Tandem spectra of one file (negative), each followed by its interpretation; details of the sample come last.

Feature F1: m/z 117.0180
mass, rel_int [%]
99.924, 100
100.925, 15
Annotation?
Reads as inorganic or metal-containing ion. A better scan would help confirm this. The spectrum may be mixed. Observed at 732 s. Collision energy 21.5.

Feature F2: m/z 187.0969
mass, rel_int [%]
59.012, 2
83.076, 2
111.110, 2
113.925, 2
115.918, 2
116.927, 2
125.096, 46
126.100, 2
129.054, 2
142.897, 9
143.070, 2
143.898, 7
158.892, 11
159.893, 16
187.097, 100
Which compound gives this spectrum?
Reads as inorganic or metal-containing ion. A better scan would help confirm this. Observed at 733 s. Collision energy 21.5.

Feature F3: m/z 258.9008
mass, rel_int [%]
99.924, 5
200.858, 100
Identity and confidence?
Reads as inorganic or metal-containing ion. A better scan would help confirm this. Observed at 734 s. Collision energy 21.5.

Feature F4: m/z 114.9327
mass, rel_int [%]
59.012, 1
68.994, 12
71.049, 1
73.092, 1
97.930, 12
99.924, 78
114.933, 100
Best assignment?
Reads as inorganic or metal-containing ion. A better scan would help confirm this. Observed at 735 s. Collision energy 21.5.

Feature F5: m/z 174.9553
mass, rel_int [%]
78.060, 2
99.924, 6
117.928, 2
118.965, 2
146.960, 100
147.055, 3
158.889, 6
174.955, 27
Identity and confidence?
Reads as inorganic or metal-containing ion. Observed at 735 s. Collision energy 21.5.

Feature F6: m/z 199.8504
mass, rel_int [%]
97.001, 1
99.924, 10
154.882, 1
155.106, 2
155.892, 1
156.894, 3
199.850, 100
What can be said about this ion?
Reads as inorganic or metal-containing ion. Observed at 735 s. Collision energy 21.5.

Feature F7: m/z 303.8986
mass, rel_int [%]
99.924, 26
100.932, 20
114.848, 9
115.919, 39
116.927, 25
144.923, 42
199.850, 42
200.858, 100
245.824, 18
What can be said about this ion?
Reads as inorganic or metal-containing ion. Observed at 735 s. Collision energy 21.5.

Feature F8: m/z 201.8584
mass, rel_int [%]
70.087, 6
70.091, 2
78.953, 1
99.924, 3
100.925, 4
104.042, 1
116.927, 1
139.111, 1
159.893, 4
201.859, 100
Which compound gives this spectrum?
Reads as inorganic or metal-containing ion. A better scan would help confirm this. Observed at 735 s. Collision energy 21.5.

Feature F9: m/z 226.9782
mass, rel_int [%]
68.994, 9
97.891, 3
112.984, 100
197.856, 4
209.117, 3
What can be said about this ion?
Reads as inorganic or metal-containing ion. A better scan would help confirm this. Observed at 735 s. Collision energy 21.5.

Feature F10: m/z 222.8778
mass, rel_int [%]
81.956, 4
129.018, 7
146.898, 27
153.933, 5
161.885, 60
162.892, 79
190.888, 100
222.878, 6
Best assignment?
Reads as inorganic or metal-containing ion. Observed at 735 s. Collision energy 21.5.

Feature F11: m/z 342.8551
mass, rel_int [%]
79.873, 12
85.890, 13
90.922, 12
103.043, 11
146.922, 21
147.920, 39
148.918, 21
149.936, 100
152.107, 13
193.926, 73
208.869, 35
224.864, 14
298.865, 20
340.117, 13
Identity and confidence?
Reads as inorganic or metal-containing ion. Observed at 737 s. Collision energy 21.5.

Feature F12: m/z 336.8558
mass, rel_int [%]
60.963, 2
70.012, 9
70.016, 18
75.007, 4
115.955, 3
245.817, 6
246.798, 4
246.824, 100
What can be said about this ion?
Reads as inorganic or metal-containing ion. Observed at 737 s. Collision energy 21.5.

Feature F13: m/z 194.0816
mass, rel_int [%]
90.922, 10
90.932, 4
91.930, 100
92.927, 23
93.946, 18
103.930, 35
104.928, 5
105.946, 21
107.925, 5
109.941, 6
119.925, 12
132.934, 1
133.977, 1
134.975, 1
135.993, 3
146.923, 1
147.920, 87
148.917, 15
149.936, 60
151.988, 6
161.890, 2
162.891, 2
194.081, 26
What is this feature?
Reads as inorganic or metal-containing ion. The spectrum may be mixed. Observed at 737 s. Collision energy 21.5.

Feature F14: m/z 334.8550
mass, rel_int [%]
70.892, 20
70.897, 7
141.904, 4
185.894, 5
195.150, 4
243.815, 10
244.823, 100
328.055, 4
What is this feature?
Reads as inorganic or metal-containing ion. Observed at 737 s. Collision energy 21.5.

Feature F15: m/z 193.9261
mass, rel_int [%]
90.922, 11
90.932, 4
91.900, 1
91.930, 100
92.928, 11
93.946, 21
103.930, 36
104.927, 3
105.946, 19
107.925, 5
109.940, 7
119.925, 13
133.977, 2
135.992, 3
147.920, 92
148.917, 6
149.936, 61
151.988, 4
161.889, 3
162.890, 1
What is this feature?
Reads as inorganic or metal-containing ion. Observed at 737 s. Collision energy 21.5.

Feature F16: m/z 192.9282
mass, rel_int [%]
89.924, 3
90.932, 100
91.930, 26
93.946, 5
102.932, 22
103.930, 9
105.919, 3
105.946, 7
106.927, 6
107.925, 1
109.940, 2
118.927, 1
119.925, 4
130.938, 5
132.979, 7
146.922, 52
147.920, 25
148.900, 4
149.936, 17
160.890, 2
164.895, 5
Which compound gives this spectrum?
Reads as inorganic or metal-containing ion. Observed at 737 s. Collision energy 21.5.

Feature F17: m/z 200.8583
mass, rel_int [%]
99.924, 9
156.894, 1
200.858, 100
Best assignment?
Reads as inorganic or metal-containing ion. A better scan would help confirm this. Observed at 738 s. Collision energy 21.5.

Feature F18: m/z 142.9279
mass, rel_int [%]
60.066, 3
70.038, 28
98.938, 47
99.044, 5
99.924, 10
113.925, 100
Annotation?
Reads as inorganic or metal-containing ion. Observed at 738 s. Collision energy 21.5.

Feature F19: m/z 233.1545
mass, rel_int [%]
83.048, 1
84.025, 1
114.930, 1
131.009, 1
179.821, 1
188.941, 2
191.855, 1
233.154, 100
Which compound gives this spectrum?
Ion formula probably C15H21O2-. A better scan would help confirm this. Observed at 738 s. Collision energy 21.5.

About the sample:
Organism or sample type: Solanum lycopersicum
Acquired on: Thermo Q Exactive Plus Orbitrap
Material: roots
Strain: Moneymaker
Extract: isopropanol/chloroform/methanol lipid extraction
Method: C30 reversed phase, negative mode
Treatment: control (no waterlogging)
Sample: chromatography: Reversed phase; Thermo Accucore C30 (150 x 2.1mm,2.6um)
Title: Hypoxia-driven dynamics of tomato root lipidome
